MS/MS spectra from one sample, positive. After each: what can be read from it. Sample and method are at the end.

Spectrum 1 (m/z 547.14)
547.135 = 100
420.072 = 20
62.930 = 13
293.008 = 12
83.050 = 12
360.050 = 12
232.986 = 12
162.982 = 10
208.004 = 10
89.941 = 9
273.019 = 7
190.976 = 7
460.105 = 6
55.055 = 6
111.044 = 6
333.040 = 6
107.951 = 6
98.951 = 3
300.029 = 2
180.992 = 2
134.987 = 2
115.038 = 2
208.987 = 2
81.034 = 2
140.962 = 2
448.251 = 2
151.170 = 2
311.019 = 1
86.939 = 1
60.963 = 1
By mass alone: 111.044 C6H7O2+, 83.050 C5H7O+, 81.034 C5H5O+. Eluted at 2.9 min.

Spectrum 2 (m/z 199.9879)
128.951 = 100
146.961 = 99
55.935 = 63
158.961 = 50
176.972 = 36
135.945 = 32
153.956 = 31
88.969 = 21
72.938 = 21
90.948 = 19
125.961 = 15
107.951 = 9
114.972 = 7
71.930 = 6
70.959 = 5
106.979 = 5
Reads as inorganic or metal-containing ion. Eluted at 2.9 min.

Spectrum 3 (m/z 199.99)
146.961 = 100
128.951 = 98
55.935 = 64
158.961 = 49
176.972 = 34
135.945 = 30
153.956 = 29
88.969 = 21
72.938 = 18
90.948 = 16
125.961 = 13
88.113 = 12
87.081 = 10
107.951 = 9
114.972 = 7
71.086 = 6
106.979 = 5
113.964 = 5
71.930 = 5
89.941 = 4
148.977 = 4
Reads as inorganic or metal-containing ion. Eluted at 3.0 min.

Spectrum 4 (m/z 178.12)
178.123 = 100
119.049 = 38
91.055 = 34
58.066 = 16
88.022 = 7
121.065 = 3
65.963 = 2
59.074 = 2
No annotation. Eluted at 3.0 min.

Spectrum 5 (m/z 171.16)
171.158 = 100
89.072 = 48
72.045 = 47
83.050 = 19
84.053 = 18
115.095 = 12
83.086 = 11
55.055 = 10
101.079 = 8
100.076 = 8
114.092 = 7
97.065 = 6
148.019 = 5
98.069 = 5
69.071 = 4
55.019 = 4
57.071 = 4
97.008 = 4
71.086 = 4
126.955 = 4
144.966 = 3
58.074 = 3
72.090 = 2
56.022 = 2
No confident match or formula. Eluted at 3.0 min.

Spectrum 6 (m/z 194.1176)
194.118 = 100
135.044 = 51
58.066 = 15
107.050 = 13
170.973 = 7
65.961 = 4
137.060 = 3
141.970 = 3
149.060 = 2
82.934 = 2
By mass alone: 107.050 C7H7O+. Eluted at 3.1 min.

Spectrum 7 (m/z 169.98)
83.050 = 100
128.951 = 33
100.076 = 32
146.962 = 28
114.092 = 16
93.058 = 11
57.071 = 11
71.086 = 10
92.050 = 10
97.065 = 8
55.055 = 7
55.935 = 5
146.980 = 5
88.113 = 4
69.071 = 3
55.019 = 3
Reads as inorganic or metal-containing ion. This scan alone may not settle the call. Eluted at 3.1 min.

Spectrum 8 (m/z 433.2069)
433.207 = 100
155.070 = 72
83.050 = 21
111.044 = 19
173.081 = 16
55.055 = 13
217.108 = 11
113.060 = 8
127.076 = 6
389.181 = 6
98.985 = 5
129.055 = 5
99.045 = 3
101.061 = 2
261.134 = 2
By mass alone: 155.070 C8H11O3+, 129.055 C6H9O3+, 127.076 C7H11O2+, 113.060 C6H9O2+, 111.044 C6H7O2+, 83.050 C5H7O+. Eluted at 3.1 min.

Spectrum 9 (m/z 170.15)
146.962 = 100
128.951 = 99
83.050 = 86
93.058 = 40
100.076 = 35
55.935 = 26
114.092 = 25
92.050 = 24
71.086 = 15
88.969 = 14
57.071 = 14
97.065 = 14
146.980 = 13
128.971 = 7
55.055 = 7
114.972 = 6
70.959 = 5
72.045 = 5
No annotation. Eluted at 3.2 min.

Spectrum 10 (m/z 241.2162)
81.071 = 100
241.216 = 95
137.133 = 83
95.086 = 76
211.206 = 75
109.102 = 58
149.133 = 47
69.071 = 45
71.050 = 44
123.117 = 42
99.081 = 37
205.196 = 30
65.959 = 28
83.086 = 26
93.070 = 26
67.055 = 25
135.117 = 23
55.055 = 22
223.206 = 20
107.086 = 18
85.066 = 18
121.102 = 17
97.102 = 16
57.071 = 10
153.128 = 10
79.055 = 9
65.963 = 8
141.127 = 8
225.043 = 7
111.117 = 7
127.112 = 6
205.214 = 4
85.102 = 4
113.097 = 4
By mass alone: 137.133 C10H17+, 123.117 C9H15+, 109.102 C8H13+, 99.081 C6H11O+, 97.102 C7H13+, 95.086 C7H11+, 85.066 C5H9O+, 83.086 C6H11+. Eluted at 3.2 min.

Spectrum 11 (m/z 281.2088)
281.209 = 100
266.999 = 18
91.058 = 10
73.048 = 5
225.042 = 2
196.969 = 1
Reads as siloxane background ion. Eluted at 3.2 min.

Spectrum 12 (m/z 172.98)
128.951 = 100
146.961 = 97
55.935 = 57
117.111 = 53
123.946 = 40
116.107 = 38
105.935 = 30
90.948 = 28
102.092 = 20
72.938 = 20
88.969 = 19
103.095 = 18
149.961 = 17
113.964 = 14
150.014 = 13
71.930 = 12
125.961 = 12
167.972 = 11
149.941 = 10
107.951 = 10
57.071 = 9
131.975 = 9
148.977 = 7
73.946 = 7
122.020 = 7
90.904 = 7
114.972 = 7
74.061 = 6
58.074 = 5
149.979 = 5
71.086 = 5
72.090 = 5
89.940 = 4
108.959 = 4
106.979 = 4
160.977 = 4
Reads as inorganic or metal-containing ion. Eluted at 3.2 min.

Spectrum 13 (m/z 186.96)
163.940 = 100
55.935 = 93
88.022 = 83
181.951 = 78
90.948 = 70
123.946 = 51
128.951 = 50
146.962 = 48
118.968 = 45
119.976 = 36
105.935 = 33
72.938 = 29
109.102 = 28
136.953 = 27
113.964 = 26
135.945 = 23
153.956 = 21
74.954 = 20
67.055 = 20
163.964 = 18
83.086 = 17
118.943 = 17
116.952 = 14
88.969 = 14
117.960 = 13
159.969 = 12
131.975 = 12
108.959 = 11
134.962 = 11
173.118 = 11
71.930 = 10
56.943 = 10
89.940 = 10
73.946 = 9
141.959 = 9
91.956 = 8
Reads as inorganic or metal-containing ion. Eluted at 3.2 min.

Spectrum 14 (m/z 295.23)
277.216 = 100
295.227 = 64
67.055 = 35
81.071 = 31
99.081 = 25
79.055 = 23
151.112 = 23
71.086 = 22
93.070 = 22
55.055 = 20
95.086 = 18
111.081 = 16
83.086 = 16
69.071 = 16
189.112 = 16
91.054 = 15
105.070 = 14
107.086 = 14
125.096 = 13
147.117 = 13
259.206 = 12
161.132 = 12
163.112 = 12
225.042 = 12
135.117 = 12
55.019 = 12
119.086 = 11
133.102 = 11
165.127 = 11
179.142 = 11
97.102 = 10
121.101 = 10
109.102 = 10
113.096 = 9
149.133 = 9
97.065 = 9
By mass alone: 95.086 C7H11+, 93.070 C7H9+, 91.054 C7H7+, 81.071 C6H9+, 79.055 C6H7+. Eluted at 3.3 min.

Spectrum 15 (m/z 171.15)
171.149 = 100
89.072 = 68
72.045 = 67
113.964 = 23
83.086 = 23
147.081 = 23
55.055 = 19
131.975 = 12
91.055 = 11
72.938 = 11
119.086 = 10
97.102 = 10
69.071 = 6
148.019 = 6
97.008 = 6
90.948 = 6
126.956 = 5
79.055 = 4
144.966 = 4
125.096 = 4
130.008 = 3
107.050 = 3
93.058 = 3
By mass alone: 125.096 C8H13O+, 97.102 C7H13+, 89.072 C3H9N2O+. Eluted at 3.3 min.

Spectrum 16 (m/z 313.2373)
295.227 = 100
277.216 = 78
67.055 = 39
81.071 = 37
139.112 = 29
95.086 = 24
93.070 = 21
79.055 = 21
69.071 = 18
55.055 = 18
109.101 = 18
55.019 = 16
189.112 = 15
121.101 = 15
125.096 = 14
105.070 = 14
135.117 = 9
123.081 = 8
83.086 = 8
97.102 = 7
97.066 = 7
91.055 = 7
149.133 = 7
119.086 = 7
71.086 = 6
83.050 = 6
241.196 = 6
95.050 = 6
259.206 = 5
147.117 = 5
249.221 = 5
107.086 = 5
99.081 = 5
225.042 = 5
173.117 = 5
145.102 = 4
By mass alone: 139.112 C9H15O+, 125.096 C8H13O+, 121.101 C9H13+, 109.101 C8H13+, 95.086 C7H11+, 93.070 C7H9+, 79.055 C6H7+, 69.071 C5H9+. Eluted at 3.3 min.

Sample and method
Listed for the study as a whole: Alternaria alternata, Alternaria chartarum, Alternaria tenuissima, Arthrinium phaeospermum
Instrument: Q Exactive Plus
Preparation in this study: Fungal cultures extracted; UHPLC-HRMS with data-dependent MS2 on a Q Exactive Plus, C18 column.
Method: UHPLC-HRMS ddMS2 C18 Q Exactive Plus
Project: environmental fungi dataset 01
Tags: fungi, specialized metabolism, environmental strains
